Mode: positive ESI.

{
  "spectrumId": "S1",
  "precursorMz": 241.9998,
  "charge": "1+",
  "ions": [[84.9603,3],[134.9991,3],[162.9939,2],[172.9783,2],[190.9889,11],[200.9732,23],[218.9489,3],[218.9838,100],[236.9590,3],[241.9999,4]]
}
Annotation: Reads as inorganic or metal-containing ion. tR 33 s.

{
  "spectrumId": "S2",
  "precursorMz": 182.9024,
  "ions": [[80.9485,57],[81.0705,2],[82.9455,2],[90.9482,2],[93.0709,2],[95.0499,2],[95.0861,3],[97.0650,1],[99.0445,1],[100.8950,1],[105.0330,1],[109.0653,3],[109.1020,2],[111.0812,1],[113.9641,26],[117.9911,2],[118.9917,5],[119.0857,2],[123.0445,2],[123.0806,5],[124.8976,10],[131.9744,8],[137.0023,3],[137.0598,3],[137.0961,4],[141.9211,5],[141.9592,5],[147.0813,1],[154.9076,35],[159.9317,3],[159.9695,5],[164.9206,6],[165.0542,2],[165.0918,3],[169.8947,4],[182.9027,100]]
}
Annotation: Reads as inorganic or metal-containing ion. This scan alone may not settle the call. tR 35 s.

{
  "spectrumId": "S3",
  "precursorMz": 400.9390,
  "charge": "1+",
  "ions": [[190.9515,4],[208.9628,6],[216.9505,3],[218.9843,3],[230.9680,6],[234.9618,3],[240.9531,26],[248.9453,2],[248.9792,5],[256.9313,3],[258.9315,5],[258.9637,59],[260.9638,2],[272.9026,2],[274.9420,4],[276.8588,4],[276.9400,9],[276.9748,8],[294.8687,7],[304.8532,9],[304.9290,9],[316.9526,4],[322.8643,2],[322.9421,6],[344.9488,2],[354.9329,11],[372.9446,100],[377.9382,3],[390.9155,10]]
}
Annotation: Reads as inorganic or metal-containing ion. tR 32 s.

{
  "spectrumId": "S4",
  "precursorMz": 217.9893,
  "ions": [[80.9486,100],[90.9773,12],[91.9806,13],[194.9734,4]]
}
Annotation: Reads as inorganic or metal-containing ion. tR 34 s.

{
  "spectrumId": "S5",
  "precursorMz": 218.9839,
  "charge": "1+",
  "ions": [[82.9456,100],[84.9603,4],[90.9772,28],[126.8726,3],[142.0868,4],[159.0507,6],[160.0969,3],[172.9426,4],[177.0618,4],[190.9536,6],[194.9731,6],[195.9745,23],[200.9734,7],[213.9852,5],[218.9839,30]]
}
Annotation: Reads as inorganic or metal-containing ion. tR 34 s.

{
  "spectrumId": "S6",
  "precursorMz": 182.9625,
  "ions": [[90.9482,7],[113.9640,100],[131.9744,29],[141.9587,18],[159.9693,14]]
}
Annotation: Reads as inorganic or metal-containing ion. tR 32 s.

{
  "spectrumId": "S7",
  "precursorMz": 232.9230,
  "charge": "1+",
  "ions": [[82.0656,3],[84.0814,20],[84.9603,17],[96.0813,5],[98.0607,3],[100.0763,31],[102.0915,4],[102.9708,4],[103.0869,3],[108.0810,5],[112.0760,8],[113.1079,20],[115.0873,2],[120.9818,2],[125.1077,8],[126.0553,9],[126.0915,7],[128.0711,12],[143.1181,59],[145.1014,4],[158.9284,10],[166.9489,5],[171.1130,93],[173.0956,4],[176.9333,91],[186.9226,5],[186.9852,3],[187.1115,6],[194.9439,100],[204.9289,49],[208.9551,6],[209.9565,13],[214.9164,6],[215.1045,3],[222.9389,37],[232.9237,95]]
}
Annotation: Reads as inorganic or metal-containing ion. This scan alone may not settle the call. tR 33 s.

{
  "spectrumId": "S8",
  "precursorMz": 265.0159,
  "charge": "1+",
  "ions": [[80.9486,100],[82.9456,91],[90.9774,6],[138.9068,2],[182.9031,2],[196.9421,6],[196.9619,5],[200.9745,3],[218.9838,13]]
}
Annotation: Reads as inorganic or metal-containing ion. tR 34 s.

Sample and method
Source given for the study: environmental samples
MS platform: Q Exactive
Preparation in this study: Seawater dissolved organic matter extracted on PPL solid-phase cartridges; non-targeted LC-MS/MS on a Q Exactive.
Extract: PPL solid-phase extraction
Setting: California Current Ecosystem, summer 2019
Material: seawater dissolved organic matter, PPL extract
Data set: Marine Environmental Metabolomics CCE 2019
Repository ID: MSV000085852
